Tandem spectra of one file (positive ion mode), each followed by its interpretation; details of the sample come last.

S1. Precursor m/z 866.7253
Intense [above 40% of base peak]: 866.7249 [precursor]
Moderate [10-40%]: 547.4708 [C35H63O4+] / 551.5024 [C35H67O4+] / 593.5131 [C37H69O5+]
Faint [below 10%]: 285.2263 / 369.3548 [C27H45+] / 370.3607 / 565.4938 / 567.4399 [C37H59O4+] / 569.4590 [C37H61O4+] / 579.5339 [C37H71O4+] / 601.5218 [C39H69O4+] / 849.6897 / 849.7194 [C55H95NO5+•]
Call: Likely formula C55H92O6 ([M+NH4]+, ion C55H96NO6+). Class: Glycerolipids. This scan alone may not settle the call. RT = 9.7 min

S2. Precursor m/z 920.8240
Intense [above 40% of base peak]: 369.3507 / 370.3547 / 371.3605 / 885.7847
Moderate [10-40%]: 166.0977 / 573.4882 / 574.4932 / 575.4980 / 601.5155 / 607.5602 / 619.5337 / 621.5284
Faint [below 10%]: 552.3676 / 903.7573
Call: Tentative composition C57H110NO7+. This scan alone may not settle the call. RT = 9.9 min

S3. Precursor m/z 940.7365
Intense [above 40% of base peak]: 940.7376 [precursor]
Moderate [10-40%]: 88.1130 / 369.3515 [C27H45+]
Faint [below 10%]: 537.3474 / 537.3723 [C38H49O2+] / 603.5275 / 605.5489 [C39H73O4+] / 629.5534 [C41H73O4+] / 905.6908 / 905.7278 [C61H95NO4+•] / 905.7611 / 908.6858 / 923.7488 / 923.7831
Call: Tentative composition C61H98NO6+. RT = 10.0 min

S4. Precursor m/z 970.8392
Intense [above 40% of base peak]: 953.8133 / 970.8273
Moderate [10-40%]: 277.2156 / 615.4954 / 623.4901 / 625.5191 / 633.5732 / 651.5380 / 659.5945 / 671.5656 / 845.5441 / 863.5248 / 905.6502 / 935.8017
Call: Losses from the precursor: NH3 to 953.8133, H2O + NH3 to 935.8017. RT = 10.0 min

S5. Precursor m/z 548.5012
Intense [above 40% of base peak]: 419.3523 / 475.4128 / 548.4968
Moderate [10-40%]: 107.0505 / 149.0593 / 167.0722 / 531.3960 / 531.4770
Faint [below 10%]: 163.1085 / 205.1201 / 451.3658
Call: Losses from the precursor: NH3 to 531.4770. By mass alone: 107.0505 C7H7O+. RT = 10.1 min

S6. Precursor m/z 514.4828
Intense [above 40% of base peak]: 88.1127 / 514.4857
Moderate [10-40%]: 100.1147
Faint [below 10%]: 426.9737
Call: Tentative composition C31H64NO4+. RT = 10.2 min

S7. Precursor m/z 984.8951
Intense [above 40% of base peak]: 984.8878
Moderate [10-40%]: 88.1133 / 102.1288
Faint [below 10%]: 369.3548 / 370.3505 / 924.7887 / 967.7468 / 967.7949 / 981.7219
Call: By mass alone: 102.1288 C6H16N+, 88.1133 C5H14N+. RT = 10.5 min

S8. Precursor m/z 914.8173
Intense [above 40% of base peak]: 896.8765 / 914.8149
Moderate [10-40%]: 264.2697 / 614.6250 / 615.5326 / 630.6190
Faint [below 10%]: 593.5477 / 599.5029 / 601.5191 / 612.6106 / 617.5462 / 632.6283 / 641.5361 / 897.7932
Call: The ion is C58H108NO6+. RT = 10.7 min

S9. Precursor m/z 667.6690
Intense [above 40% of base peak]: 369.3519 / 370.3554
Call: Formula candidates: C42H87N2O3+ 0.17. RT = 10.8 min

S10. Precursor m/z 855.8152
Intense [above 40% of base peak]: 855.8077 [precursor]
Moderate [10-40%]: 553.5087 / 580.5379 / 581.5410 / 582.5434 [C36H72NO4+]
Faint [below 10%]: 369.3497 [C22H45N2O2+] / 551.5029 / 552.5075 / 554.5140 [C34H68NO4+] / 579.5346
Call: Tentative composition C52H107N2O6+. This ion alone may not settle the call. RT = 10.8 min

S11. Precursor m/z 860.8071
Intense [above 40% of base peak]: 563.5408 / 860.8006
Moderate [10-40%]: 561.5234 / 565.5528 / 587.5404 / 843.7747
Faint [below 10%]: 559.5079 / 575.5062 / 589.5524 / 601.5174 / 603.5296 / 759.5726 / 800.6047
Call: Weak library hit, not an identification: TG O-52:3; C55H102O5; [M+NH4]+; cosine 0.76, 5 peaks. RT = 10.8 min

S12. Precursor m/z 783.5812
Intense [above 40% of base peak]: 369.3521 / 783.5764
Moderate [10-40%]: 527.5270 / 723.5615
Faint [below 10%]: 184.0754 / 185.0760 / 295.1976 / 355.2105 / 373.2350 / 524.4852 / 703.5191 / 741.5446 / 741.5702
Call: Losses from the precursor: C2H2O to 741.5702, C2H4O2 to 723.5615. RT = 11.1 min

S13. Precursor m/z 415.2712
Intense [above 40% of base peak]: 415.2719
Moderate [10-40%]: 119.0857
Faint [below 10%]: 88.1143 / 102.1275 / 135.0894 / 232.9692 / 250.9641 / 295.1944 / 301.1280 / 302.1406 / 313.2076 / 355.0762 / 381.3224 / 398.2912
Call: By mass alone: 119.0857 C9H11+, 102.1275 C6H16N+. RT = 11.7 min

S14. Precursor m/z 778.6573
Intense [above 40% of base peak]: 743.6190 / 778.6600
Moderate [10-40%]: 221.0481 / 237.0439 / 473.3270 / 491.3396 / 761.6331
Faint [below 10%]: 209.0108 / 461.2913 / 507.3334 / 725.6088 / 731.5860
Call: Losses from the precursor: NH3 to 761.6331, H2O + NH3 to 743.6190. RT = 12.1 min

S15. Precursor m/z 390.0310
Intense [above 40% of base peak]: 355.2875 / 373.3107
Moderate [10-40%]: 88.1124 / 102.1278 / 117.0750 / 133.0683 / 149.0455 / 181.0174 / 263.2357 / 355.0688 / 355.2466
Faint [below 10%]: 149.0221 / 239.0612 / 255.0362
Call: By mass alone: 102.1278 C6H16N+, 88.1124 C5H14N+. RT = 12.7 min

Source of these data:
Organism: Rattus norvegicus
Sample: treatment: caloric restriction 40%; material: plasma; genotype: high capacity runner; time: 52 weeks of diet; feeding state: Fast; method: reversed phase LC-QTOF
Dataset: Metabolomics Workbench ST000758 - GNPS - Effects of caloric restriction in HCR/LCR rats
MassIVE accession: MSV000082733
